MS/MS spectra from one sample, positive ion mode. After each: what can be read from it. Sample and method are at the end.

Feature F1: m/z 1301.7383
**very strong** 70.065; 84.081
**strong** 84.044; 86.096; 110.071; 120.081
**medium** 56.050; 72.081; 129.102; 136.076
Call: By mass alone: 136.076 C8H10NO+, 129.102 C6H13N2O+, 120.081 C8H10N+, 110.071 C5H8N3+, 86.096 C5H12N+, 84.081 C5H10N+, 84.044 C4H6NO+, 72.081 C4H10N+, 70.065 C4H8N+, 56.050 C3H6N+. It comes off at 4.9 min.

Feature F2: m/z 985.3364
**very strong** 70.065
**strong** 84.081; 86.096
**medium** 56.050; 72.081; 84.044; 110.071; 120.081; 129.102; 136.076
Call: By mass alone: 136.076 C8H10NO+, 129.102 C6H13N2O+, 120.081 C8H10N+, 110.071 C5H8N3+, 86.096 C5H12N+, 84.081 C5H10N+, 84.044 C4H6NO+, 72.081 C4H10N+, 70.065 C4H8N+, 56.050 C3H6N+. It comes off at 4.8 min.

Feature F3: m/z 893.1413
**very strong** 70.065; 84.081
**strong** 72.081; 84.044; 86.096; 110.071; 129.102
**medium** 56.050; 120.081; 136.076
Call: By mass alone: 136.076 C8H10NO+, 120.081 C8H10N+, 110.071 C5H8N3+, 86.096 C5H12N+, 84.081 C5H10N+, 84.044 C4H6NO+, 72.081 C4H10N+, 70.065 C4H8N+, 56.050 C3H6N+. It comes off at 4.9 min.

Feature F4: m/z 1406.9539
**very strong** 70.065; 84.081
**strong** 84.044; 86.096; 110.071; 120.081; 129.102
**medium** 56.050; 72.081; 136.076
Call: By mass alone: 136.076 C8H10NO+, 129.102 C6H13N2O+, 120.081 C8H10N+, 110.071 C5H8N3+, 86.096 C5H12N+, 84.081 C5H10N+, 84.044 C4H6NO+, 72.081 C4H10N+, 70.065 C4H8N+, 56.050 C3H6N+. It comes off at 4.9 min.

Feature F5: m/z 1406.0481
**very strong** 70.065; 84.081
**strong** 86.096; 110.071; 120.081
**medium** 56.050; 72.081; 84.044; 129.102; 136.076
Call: By mass alone: 136.076 C8H10NO+, 129.102 C6H13N2O+, 120.081 C8H10N+, 110.071 C5H8N3+, 86.096 C5H12N+, 84.081 C5H10N+, 84.044 C4H6NO+, 72.081 C4H10N+, 70.065 C4H8N+, 56.050 C3H6N+. It comes off at 5.0 min.

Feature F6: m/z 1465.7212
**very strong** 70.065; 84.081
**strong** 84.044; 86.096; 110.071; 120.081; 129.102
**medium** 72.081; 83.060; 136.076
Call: By mass alone: 136.076 C8H10NO+, 129.102 C6H13N2O+, 120.081 C8H10N+, 110.071 C5H8N3+, 86.096 C5H12N+, 84.081 C5H10N+, 84.044 C4H6NO+, 83.060 C4H7N2+, 72.081 C4H10N+, 70.065 C4H8N+. It comes off at 5.0 min.

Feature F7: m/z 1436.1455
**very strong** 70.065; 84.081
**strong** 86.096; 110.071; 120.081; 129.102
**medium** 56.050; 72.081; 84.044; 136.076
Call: By mass alone: 136.076 C8H10NO+, 129.102 C6H13N2O+, 120.081 C8H10N+, 110.071 C5H8N3+, 86.096 C5H12N+, 84.081 C5H10N+, 84.044 C4H6NO+, 72.081 C4H10N+, 70.065 C4H8N+, 56.050 C3H6N+. It comes off at 5.0 min.

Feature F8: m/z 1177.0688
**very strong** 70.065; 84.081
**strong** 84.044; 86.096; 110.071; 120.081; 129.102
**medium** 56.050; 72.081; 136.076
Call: By mass alone: 136.076 C8H10NO+, 129.102 C6H13N2O+, 120.081 C8H10N+, 110.071 C5H8N3+, 86.096 C5H12N+, 84.081 C5H10N+, 84.044 C4H6NO+, 72.081 C4H10N+, 70.065 C4H8N+, 56.050 C3H6N+. It comes off at 4.9 min.

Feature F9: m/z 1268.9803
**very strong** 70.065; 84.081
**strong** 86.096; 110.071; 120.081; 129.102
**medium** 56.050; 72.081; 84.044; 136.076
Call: By mass alone: 136.076 C8H10NO+, 129.102 C6H13N2O+, 120.081 C8H10N+, 110.071 C5H8N3+, 86.096 C5H12N+, 84.081 C5H10N+, 84.044 C4H6NO+, 72.081 C4H10N+, 70.065 C4H8N+, 56.050 C3H6N+. It comes off at 4.9 min.

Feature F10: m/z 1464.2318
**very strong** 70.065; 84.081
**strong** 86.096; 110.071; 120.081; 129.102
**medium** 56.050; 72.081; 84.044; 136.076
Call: By mass alone: 136.076 C8H10NO+, 129.102 C6H13N2O+, 120.081 C8H10N+, 110.071 C5H8N3+, 86.096 C5H12N+, 84.081 C5H10N+, 84.044 C4H6NO+, 72.081 C4H10N+, 70.065 C4H8N+, 56.050 C3H6N+. It comes off at 4.9 min.

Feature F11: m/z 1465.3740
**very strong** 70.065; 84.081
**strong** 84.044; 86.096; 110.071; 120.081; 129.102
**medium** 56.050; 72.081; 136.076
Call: By mass alone: 136.076 C8H10NO+, 129.102 C6H13N2O+, 120.081 C8H10N+, 110.071 C5H8N3+, 86.096 C5H12N+, 84.081 C5H10N+, 84.044 C4H6NO+, 72.081 C4H10N+, 70.065 C4H8N+, 56.050 C3H6N+. It comes off at 4.9 min.

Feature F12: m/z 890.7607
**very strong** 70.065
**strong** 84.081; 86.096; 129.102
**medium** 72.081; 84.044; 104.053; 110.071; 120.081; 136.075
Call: By mass alone: 136.075 C8H10NO+, 129.102 C6H13N2O+, 120.081 C8H10N+, 110.071 C5H8N3+, 86.096 C5H12N+, 84.081 C5H10N+, 84.044 C4H6NO+, 72.081 C4H10N+, 70.065 C4H8N+. It comes off at 4.9 min.

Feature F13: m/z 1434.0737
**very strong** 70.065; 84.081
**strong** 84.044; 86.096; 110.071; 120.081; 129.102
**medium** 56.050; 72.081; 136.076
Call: By mass alone: 136.076 C8H10NO+, 129.102 C6H13N2O+, 120.081 C8H10N+, 110.071 C5H8N3+, 86.096 C5H12N+, 84.081 C5H10N+, 84.044 C4H6NO+, 72.081 C4H10N+, 70.065 C4H8N+, 56.050 C3H6N+. It comes off at 4.9 min.

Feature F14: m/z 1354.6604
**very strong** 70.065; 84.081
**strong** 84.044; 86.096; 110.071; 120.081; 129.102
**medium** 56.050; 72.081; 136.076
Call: By mass alone: 136.076 C8H10NO+, 129.102 C6H13N2O+, 120.081 C8H10N+, 110.071 C5H8N3+, 86.096 C5H12N+, 84.081 C5H10N+, 84.044 C4H6NO+, 72.081 C4H10N+, 70.065 C4H8N+, 56.050 C3H6N+. It comes off at 4.9 min.

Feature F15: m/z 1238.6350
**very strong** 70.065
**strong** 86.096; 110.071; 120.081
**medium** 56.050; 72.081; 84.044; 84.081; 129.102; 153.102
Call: By mass alone: 153.102 C8H13N2O+, 129.102 C6H13N2O+, 120.081 C8H10N+, 110.071 C5H8N3+, 86.096 C5H12N+, 84.081 C5H10N+, 84.044 C4H6NO+, 72.081 C4H10N+, 70.065 C4H8N+, 56.050 C3H6N+. It comes off at 5.0 min.

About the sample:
Organism: Mus musculus
Instrument: Q Exactive
Material: feces
Genotype: Baat knockout
Extract: 70% methanol
Project: BAAT knockout mouse metabolome
